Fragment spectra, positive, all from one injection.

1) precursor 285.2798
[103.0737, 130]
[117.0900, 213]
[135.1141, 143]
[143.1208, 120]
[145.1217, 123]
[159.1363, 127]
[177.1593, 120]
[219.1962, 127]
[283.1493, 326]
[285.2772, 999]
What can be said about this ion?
Ion formula probably C18H37O2+. It comes off at 128 s.

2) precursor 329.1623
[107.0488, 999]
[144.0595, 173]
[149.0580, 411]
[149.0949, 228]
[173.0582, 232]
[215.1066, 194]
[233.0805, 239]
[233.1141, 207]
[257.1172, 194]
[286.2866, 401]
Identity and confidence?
Ion formula probably C16H25O7+. (p = 0.68). It comes off at 151 s.
Structure candidates for C16H24O7 [M+H]+, most likely first: Rhododendrin, CC(CCc1ccc(O)cc1)OC1OC(CO)C(O)C(O)C1O 0.33; CC(O)CCc1ccc(OC2OC(CO)C(O)C(O)C2O)cc1 0.16; something else 0.51
Peak assignments: 107.0488 = C7H7O+; 149.0580 = C9H9O2+; 149.0949 = C10H13O+; 173.0582 = C11H9O2+; 215.1066 = C14H15O2+; 233.0805 = C13H13O4+; 233.1141 = C14H17O3+; 257.1172 = C16H17O3+

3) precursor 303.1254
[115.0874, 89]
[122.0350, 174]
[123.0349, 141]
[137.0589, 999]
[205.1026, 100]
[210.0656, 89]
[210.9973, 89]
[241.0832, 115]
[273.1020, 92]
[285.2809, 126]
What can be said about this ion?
Ion C17H19O5+, likely [M+H]+ of C17H18O5; structure open. A better scan would help confirm this. (p = 0.75). It comes off at 133 s.
Peak assignments: 137.0589 = C8H9O2+; 241.0832 = C15H13O3+

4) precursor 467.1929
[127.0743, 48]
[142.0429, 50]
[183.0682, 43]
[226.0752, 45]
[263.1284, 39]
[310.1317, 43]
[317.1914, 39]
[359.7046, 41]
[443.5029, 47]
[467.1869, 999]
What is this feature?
Ion formula probably C21H32NaO10+. This ion alone may not settle the call. It comes off at 150 s.

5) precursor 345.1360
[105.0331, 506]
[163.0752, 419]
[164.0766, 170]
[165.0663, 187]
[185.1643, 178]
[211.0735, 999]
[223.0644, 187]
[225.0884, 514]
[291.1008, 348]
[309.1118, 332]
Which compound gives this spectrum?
Ion formula probably C19H21O6+. A better scan would help confirm this. (p = 0.77). It comes off at 159 s.
Peak assignments: 105.0331 = C7H5O+; 163.0752 = C10H11O2+; 211.0735 = C14H11O2+; 225.0884 = C15H13O2+; 291.1008 = C19H15O3+; 309.1118 = C19H17O4+

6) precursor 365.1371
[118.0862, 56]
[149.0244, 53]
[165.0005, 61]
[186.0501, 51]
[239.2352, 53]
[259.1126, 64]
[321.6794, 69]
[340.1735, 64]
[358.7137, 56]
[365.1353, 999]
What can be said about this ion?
Ion formula probably C20H22NaO5+. This ion alone may not settle the call. It comes off at 156 s.

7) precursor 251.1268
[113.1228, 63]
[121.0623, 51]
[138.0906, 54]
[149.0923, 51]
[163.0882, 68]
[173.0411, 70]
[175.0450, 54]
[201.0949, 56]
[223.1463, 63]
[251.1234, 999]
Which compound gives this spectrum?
Ion formula probably C12H20NaO4+. A better scan would help confirm this. It comes off at 141 s.

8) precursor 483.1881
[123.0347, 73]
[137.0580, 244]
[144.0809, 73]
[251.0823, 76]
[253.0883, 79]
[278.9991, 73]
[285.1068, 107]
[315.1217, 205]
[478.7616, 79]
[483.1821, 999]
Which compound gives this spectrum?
[M+Na]+ of C21H32O11; a weak lead is CC(CCc1ccc(O)cc1)OC1OC(COC2OCC(O)(CO)C2O)C(O)C(O)C1O or something close to it. This ion alone may not settle the call. (p = 0.54). It comes off at 153 s.
Peak assignments: 253.0883 = C9H17O8+; 278.9991 = C8H7O11+; 285.1068 = C15H18NaO4+; 483.1821 = C21H32NaO11+ (precursor)

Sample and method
Organism or sample type: Homo sapiens
Instrument: maXis
Preparation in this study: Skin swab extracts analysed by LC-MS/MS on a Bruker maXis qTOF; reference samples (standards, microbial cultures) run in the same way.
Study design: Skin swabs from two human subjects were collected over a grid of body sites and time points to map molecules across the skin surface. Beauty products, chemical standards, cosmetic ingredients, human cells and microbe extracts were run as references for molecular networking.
Sample metadata: material: skin swab
Title: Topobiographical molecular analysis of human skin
